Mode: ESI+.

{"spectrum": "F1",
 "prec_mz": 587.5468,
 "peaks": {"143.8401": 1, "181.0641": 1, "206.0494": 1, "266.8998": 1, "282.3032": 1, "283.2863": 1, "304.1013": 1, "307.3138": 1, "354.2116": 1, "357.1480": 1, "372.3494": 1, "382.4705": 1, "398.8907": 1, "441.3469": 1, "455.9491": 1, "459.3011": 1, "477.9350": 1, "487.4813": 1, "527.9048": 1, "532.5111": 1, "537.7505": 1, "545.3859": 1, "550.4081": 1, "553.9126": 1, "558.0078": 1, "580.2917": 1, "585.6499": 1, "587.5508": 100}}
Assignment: Ion formula C36H72N2NaO2+; adduct and structure open. Another ion of the same compound would help confirm this. Elutes at 10.4 min.

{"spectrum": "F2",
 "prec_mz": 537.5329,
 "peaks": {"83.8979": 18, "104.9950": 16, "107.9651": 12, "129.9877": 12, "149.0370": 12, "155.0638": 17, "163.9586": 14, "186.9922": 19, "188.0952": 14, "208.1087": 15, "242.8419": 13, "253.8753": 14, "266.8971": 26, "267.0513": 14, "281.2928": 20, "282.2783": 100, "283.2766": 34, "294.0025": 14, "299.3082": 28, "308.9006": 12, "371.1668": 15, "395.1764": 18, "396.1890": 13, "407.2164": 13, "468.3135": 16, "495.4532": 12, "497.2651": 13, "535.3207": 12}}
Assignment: Tentative composition C34H69N2O2+. Some main peaks are unassigned, so the spectrum may be mixed. Elutes at 9.7 min.

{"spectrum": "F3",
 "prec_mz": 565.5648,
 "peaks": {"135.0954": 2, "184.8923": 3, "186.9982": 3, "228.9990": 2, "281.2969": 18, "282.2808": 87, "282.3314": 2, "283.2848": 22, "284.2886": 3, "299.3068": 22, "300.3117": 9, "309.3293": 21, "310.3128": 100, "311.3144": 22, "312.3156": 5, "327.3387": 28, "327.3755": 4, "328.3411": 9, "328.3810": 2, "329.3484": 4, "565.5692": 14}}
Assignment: [M+H]+ of C36H72N2O2; probably N-[2-(hexadecanoylamino)ethyl]octadecanamide, CCCCCCCCCCCCCCCCCC(=O)NCCNC(=O)CCCCCCCCCCCCCCC or a near isomer. Elutes at 10.4 min.
Peaks:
  281.2969: C18H37N2+
  282.2808: C18H36NO+
  299.3068: C18H39N2O+
  309.3293: C20H41N2+
  310.3128: C20H40NO+
  327.3387: C20H43N2O+
  565.5692: C36H73N2O2+ (precursor)
Chance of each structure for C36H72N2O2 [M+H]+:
  N-[2-(hexadecanoylamino)ethyl]octadecanamide, CCCCCCCCCCCCCCCCCC(=O)NCCNC(=O)CCCCCCCCCCCCCCC, p=72%
  not listed, p=28%

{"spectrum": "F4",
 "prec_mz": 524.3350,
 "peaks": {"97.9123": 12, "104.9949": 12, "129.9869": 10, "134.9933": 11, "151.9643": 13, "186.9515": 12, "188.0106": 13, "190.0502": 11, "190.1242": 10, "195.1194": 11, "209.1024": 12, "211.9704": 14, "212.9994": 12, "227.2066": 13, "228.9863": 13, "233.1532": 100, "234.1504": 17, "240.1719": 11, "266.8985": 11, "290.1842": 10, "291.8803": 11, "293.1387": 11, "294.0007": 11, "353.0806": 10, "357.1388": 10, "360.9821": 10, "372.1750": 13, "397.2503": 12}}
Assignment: Formula candidates: C25H51NO8P+ (score 0.09, explains 77%). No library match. Elutes at 9.0 min.

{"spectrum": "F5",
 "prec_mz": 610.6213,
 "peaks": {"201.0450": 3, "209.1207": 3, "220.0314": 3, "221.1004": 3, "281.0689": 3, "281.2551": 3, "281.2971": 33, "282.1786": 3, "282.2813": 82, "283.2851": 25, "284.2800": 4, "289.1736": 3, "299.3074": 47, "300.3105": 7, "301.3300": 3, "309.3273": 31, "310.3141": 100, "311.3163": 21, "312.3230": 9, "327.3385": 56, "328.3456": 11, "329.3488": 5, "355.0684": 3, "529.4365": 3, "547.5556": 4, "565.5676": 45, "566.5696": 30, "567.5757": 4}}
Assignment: Mass differences fit C2H7N to 565.5676. Formula candidates: C38H80N3O2+ (score 0.25, explains 94%). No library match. Elutes at 10.4 min.

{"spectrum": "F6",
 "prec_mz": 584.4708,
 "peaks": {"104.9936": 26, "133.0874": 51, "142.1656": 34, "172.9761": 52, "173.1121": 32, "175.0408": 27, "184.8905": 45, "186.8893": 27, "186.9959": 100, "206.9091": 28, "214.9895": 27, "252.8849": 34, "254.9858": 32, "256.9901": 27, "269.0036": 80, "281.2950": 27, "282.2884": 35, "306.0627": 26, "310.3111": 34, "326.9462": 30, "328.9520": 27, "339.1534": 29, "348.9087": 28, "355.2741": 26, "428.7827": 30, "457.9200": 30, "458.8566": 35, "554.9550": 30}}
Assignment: Tentative composition C30H66NO9+. A better scan would help confirm this. Some main peaks are unassigned, so the spectrum may be mixed. Elutes at 8.9 min.

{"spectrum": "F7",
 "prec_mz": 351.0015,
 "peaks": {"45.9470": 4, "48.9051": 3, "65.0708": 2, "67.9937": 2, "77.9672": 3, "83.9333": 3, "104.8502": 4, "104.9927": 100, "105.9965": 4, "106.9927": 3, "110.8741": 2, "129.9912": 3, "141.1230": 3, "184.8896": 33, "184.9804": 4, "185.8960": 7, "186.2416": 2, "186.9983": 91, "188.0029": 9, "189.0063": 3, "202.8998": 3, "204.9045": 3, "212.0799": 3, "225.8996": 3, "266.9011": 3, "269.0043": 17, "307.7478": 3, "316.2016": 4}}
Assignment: Likely salt cluster ion: C8H12O8Na5+. A better scan would help confirm this. Elutes at 10.5 min.

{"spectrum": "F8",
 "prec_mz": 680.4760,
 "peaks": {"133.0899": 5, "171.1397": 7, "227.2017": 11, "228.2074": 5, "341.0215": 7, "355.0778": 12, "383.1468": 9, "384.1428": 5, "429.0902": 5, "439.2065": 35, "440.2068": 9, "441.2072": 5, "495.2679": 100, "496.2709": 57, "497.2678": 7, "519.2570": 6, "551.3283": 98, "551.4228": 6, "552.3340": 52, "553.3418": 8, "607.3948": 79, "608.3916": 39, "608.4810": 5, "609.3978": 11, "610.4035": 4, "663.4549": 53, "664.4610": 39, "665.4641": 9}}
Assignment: Tentative composition C42H67NO4P+. Likely class: Organic phosphoric acids and derivatives. Elutes at 10.3 min.
Peaks:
  439.2065: C26H32O4P+
  495.2679: C30H40O4P+
  551.3283: C34H48O4P+
  553.3418: C34H50O4P+
  607.3948: C38H56O4P+ (C4H11N lost)
  608.3916: C37H55NO4P+ (C5H12 lost)
  663.4549: C42H64O4P+ (NH3 lost)

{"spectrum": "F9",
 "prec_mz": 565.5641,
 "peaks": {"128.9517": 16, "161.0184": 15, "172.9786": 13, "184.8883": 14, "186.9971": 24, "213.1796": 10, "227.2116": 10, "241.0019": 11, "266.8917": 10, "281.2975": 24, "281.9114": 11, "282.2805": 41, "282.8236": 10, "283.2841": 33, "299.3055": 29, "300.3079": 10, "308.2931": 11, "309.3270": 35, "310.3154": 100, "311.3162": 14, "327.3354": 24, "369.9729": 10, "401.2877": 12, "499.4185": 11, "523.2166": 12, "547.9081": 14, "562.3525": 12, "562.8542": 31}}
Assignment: Tentative composition C36H73N2O2+. Some main peaks are unassigned, so the spectrum may be mixed. Elutes at 9.3 min.

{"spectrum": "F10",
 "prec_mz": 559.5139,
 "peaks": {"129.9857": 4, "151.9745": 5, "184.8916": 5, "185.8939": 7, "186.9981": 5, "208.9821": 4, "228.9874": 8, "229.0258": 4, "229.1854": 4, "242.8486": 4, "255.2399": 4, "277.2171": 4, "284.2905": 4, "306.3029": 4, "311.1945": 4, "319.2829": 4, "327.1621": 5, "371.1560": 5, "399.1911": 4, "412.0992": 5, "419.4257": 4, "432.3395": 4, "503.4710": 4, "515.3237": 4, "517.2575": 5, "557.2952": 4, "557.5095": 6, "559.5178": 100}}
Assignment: Tentative composition C34H68N2NaO2+. Another ion of the same compound would help confirm this. Elutes at 9.8 min.

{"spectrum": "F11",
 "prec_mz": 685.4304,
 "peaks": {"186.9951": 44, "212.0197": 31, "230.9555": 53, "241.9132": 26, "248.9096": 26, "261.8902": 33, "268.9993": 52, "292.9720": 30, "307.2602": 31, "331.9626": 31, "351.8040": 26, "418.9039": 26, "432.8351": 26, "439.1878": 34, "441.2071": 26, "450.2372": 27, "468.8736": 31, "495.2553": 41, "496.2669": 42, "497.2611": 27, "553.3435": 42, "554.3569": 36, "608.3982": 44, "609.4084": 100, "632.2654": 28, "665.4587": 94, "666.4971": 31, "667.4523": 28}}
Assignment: Tentative composition C42H63NaO4P+. Another ion of the same compound would help confirm this. Elutes at 7.9 min.

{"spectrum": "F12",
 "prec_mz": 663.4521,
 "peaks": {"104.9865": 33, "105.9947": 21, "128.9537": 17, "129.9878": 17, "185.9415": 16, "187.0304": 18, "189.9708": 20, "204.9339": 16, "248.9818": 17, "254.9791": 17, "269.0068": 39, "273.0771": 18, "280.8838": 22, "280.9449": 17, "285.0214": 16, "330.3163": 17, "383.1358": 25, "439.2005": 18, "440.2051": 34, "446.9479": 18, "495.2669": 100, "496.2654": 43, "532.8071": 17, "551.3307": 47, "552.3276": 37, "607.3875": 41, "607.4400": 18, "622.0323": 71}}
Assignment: Tentatively Tris(2,4-di-tert-butylphenyl)phosphate, CC(C)(C)c1ccc(OP(=O)(Oc2ccc(C(C)(C)C)cc2C(C)(C)C)Oc2ccc(C(C)(C)C)cc2C(C)(C)C)c(C(C)(C)C)c1 or a related isomer (C42H63O4P, [M+H]+). Some main peaks are unassigned, so the spectrum may be mixed. Elutes at 7.8 min.

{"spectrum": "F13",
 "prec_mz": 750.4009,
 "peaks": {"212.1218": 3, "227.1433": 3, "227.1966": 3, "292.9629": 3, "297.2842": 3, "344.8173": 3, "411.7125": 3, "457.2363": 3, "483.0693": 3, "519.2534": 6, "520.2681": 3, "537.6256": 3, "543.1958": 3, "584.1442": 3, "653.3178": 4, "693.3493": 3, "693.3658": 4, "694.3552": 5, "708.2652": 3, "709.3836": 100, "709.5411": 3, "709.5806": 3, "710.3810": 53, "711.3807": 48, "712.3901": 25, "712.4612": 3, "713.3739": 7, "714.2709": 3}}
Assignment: Formula candidates: C39H60NO13+ (score 0.10, explains 85%). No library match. Elutes at 10.0 min.

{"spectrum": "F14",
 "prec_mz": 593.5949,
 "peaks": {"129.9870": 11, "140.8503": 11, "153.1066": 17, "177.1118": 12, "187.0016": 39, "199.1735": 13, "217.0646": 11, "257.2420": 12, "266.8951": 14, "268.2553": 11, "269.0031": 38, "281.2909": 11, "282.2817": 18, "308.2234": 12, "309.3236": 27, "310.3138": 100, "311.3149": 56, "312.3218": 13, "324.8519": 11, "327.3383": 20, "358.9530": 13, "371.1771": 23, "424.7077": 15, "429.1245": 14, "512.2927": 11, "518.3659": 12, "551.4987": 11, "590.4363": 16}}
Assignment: Tentative composition C38H77N2O2+. Some main peaks are unassigned, so the spectrum may be mixed. Elutes at 9.6 min.

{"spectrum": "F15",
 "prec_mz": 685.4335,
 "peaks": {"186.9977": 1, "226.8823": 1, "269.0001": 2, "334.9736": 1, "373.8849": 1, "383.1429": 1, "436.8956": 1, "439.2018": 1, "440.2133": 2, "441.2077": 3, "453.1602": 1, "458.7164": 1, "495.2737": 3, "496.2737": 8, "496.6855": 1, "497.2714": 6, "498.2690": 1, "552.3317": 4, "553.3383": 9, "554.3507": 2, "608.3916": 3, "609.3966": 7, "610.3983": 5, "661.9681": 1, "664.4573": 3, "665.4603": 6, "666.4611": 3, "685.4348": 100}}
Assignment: Tentative composition C42H63NaO4P+. Another ion of the same compound would help confirm this. Elutes at 9.1 min.

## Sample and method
Mass spectrometer: impact
Preparation in this study: Sea surface water extracted on C18 or carbon solid phase; aerosol collected as sea spray; injections of 5-20 uL; reversed-phase LC on Bruker maXis Impact QTOF.
Study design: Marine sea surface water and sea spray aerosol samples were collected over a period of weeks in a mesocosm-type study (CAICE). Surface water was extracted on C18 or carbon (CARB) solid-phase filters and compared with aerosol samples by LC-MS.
This injection: material: sea surface water; method: injection 20 uL; extract: carbon solid-phase filter
Dataset: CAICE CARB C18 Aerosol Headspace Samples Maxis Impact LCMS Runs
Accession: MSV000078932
